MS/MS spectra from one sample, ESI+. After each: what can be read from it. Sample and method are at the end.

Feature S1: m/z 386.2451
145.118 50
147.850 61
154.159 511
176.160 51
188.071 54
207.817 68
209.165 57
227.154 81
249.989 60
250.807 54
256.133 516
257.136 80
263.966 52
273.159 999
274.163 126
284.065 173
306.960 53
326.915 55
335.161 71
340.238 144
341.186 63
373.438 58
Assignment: Likely formula C22H31N3O3 ([M+H]+, ion C22H32N3O3+). Retention time: 753 s.

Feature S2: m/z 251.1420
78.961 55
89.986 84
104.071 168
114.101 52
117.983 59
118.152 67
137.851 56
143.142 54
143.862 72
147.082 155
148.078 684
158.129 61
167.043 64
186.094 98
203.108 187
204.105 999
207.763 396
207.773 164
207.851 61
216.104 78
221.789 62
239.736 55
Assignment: Fragments with one fitting formula: 104.071 C4H10NO2+. No formula scored well. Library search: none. Retention time: 1807 s.

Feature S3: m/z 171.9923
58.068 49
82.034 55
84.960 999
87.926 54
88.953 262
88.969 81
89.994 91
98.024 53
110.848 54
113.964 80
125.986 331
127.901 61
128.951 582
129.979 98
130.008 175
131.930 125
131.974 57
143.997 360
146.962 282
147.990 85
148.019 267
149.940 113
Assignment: Likely inorganic or metal-containing ion. Confidence 0.65. Retention time: 2313 s.

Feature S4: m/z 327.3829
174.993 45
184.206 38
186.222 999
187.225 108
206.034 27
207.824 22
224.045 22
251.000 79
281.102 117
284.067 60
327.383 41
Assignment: [M]+ of C22H48N; a weak lead is dodecyl-dimethyl-octylazanium, CCCCCCCCCCCC[N+](C)(C)CCCCCCCC or something close to it. Class: Organonitrogen compounds. What was isolated is the M+1 isotope of that ion. Confidence 0.52. Retention time: 1491 s.

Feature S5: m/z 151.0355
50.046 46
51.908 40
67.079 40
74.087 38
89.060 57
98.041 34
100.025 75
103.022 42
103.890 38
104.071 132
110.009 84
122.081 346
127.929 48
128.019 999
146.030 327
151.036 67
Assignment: No formula scored well. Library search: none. Retention time: 2748 s.

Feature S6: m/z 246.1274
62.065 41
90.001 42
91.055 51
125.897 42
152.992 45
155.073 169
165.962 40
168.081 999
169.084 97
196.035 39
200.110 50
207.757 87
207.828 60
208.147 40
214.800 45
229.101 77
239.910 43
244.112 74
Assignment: Neutral losses: C6H6 to 168.081. Tentative formulas, best first: C10H20N3O2S+ (score 0.56, explains 43%). Top candidate: [M+H]+ of C10H19N3O2S. If C10H20N3O2S+: peaks explained: 229.101 C10H17N2O2S+, 168.081 C4H14N3O2S+, 91.055 C7H7+, 90.001 C2H4NOS+. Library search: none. Retention time: 1180 s.

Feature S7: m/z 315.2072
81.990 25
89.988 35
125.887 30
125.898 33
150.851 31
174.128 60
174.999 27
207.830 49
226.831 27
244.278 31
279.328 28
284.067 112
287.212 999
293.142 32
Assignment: Neutral losses: CO to 287.212. Fragments with one fitting formula: 174.128 C12H16N+. Tentative formulas, best first: C19H27N2O2+ (score 0.13, explains 35%). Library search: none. Retention time: 862 s.

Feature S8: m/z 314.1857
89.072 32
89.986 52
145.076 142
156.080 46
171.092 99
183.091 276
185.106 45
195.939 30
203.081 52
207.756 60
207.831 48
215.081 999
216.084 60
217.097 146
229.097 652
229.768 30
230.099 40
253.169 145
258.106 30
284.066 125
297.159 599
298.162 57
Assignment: Neutral losses: NH3 to 297.159. Fragments with one fitting formula: 171.092 C11H11N2+, 145.076 C9H9N2+. No formula scored well. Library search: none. Retention time: 811 s.

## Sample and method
Species named by the depositors: Actinobacteria
Data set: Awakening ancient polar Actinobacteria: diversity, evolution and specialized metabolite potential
